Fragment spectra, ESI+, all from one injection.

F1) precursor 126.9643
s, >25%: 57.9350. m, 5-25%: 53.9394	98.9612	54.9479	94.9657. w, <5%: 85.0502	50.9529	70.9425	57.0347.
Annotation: Reads as inorganic or metal-containing ion.

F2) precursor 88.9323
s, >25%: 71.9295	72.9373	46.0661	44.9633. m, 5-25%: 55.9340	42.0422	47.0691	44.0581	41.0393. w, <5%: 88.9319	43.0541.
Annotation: Likely iron adduct ion: FeHO2+.

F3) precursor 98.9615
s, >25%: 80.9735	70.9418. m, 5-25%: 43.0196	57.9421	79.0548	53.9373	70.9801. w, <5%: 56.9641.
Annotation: Reads as inorganic or metal-containing ion.

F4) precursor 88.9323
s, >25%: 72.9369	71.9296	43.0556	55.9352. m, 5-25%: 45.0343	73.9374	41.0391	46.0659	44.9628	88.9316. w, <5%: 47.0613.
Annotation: Reads as inorganic or metal-containing ion.

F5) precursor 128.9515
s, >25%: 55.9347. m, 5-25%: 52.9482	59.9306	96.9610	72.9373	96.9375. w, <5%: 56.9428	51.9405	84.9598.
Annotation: Reads as inorganic or metal-containing ion.

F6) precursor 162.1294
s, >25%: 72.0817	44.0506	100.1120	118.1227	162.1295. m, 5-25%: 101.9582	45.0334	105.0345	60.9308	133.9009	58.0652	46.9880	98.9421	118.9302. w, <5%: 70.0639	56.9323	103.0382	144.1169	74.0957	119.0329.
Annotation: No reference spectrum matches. Formula: undetermined. Small ions: 100.1120 C6H14N+, 58.0652 C3H8N+.

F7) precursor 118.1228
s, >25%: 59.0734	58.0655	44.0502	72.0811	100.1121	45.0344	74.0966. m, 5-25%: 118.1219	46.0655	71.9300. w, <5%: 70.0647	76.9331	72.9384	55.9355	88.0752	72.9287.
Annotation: Likely N,N-Diethylethanolamine, CCN(CC)CCO (C6H15NO, [M+H]+). Class: Organonitrogen compounds.
Peak formulas, by exact mass: 118.1219: C6H16NO+ precursor | 100.1121: C6H14N+ (H2O lost) | 74.0966: C4H12N+ (C2H4O lost) | 72.0811: C4H10N+ (C2H6O lost) | 70.0647: C4H8N+ (C2H8O lost) | 58.0655: C3H8N+ (C3H8O lost) | 46.0655: C2H8N+ (C4H8O lost) | 45.0344: C2H5O+ (C4H11N lost) | 44.0502: C2H6N+ (C4H10O lost)
Structure candidates for C6H15NO [M+H]+, most likely first: N,N-Diethylethanolamine, CCN(CC)CCO, p=0.80 | something else, p=0.20

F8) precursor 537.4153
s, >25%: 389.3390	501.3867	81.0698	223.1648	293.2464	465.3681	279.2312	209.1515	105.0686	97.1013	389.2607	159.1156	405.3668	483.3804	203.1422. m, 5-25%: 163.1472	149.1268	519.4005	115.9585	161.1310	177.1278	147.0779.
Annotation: Tentative composition C32H57O6+.

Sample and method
Sample origin: Homo sapiens
Acquired on: 6545 Q-TOF LC/MS
Dataset: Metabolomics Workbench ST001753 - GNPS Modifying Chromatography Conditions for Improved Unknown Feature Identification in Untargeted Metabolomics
